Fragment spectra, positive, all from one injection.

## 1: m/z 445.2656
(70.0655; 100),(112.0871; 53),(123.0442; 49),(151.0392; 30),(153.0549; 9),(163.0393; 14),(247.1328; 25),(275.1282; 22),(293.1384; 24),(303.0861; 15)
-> Fragments with one fitting formula: 123.0442 C7H7O2+, 112.0871 C5H10N3+, 70.0655 C4H8N+. Often a marker: 70.0655 (proline immonium); isomers are possible. No confident formula. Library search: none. RT 3.0 min.

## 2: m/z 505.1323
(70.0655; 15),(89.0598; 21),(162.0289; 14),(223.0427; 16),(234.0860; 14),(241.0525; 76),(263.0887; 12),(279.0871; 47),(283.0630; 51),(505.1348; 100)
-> Fragments with one fitting formula: 89.0598 C4H9O2+, 70.0655 C4H8N+. Often a marker: 89.0598 (polyethylene glycol unit), 70.0655 (proline immonium); isomers are possible. No confident formula. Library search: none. RT 3.0 min.

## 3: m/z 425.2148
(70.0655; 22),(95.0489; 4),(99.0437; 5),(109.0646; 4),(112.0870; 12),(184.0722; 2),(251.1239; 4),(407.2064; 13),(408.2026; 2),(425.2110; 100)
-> Fragments with one fitting formula: 112.0870 C5H10N3+, 95.0489 C6H7O+, 70.0655 C4H8N+. Often a marker: 70.0655 (proline immonium); isomers are possible. No confident formula. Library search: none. RT 3.0 min.

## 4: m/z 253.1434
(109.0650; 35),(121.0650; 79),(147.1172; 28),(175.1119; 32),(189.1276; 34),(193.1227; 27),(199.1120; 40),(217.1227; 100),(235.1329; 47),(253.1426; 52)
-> Losses from the precursor: H2O to 235.1329, 2 H2O to 217.1227, 3 H2O to 199.1120, CH2O2 + H2O to 189.1276. Fragments with one fitting formula: 147.1172 C11H15+, 121.0650 C8H9O+, 109.0650 C7H9O+. No confident formula. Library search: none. RT 3.0 min.

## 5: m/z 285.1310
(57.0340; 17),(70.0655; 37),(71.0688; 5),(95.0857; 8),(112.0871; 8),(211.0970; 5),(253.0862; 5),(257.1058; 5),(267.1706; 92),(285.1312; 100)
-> Fragments with one fitting formula: 112.0871 C5H10N3+, 70.0655 C4H8N+, 57.0340 C3H5O+. Often a marker: 70.0655 (proline immonium); isomers are possible. No confident formula. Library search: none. RT 3.0 min.

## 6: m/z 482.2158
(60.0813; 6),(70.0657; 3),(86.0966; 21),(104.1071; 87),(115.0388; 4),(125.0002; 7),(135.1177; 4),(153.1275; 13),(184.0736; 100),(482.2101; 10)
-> Fragment formulas: 184.0736 C5H15NO4P+, 104.1071 C5H14NO+, 86.0966 C5H12N+. Best ion formula, uncertain: C20H37NO10P+. RT 3.0 min.

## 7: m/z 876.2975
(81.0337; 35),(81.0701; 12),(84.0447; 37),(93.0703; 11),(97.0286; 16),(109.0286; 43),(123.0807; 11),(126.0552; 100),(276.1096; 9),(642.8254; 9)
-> Fragments with one fitting formula: 126.0552 C6H8NO2+, 109.0286 C6H5O2+, 84.0447 C4H6NO+. Often a marker: 84.0447 (glutamate or glutamine fragment); isomers are possible. No confident formula. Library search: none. RT 3.1 min.

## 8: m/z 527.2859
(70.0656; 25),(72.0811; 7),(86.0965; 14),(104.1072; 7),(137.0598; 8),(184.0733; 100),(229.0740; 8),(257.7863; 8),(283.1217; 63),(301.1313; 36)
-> Fragments with one fitting formula: 86.0965 C5H12N+, 72.0811 C4H10N+, 70.0656 C4H8N+. Often a marker: 70.0656 (proline immonium); isomers are possible. Ranked ion formulas (unconfirmed): C28H39N4O6+ (score 0.12, explains 82%). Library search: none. RT 3.1 min.

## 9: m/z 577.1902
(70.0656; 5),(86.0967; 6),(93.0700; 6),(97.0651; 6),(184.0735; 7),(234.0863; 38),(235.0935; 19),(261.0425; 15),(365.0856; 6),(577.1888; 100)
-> Fragments with one fitting formula: 97.0651 C6H9O+, 93.0700 C7H9+, 86.0967 C5H12N+. No confident formula. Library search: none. RT 3.1 min.

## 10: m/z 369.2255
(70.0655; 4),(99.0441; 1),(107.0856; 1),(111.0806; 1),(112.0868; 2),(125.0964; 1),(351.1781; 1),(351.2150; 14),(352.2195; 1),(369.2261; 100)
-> Losses from the precursor: H2O to 351.2150. Fragments with one fitting formula: 112.0868 C5H10N3+, 99.0441 C5H7O2+, 70.0655 C4H8N+. Often a marker: 70.0655 (proline immonium); isomers are possible. Ranked ion formulas (unconfirmed): C16H29N6O4+ (score 0.41, explains 86%). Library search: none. RT 3.1 min.

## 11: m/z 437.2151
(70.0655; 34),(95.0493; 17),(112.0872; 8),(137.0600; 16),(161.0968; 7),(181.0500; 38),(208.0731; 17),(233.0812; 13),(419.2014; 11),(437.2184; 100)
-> Fragments with one fitting formula: 137.0600 C8H9O2+, 95.0493 C6H7O+, 70.0655 C4H8N+. Often a marker: 70.0655 (proline immonium); isomers are possible. No confident formula. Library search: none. RT 3.1 min.

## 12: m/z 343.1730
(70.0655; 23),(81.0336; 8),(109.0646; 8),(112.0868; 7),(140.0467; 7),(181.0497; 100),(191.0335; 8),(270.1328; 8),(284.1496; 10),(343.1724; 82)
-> Fragments with one fitting formula: 112.0868 C5H10N3+, 81.0336 C5H5O+, 70.0655 C4H8N+. Often a marker: 70.0655 (proline immonium); isomers are possible. No confident formula. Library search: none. RT 3.2 min.

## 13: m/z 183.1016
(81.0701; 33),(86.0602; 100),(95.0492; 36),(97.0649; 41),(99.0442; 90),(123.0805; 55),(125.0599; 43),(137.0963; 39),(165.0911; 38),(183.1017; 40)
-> Losses from the precursor: H2O to 165.0911, CH2O2 to 137.0963, C2H4O2 to 123.0805. Peaks explained: 125.0599 C7H9O2+, 123.0805 C8H11O+, 99.0442 C5H7O2+. Ion formula C10H15O3+; adduct and structure open. RT 3.2 min.

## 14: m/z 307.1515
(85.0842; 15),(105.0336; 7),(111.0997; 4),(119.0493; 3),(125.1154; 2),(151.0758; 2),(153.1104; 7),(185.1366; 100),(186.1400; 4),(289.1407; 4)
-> Ranked ion formulas (unconfirmed): C21H23S+ (score 0.44, explains 42%). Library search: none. RT 3.2 min.

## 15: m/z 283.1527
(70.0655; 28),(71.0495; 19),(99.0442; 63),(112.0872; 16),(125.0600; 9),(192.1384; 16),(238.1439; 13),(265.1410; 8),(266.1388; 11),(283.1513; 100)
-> Fragments with one fitting formula: 99.0442 C5H7O2+, 71.0495 C4H7O+, 70.0655 C4H8N+. Often a marker: 70.0655 (proline immonium); isomers are possible. No confident formula. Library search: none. RT 3.2 min.

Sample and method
Species: Homo sapiens
Acquired on: Q Exactive
Material: feces
Swab type: S3
Method: C18 RP-UHPLC Q Exactive positive
Extract: 100% water
Data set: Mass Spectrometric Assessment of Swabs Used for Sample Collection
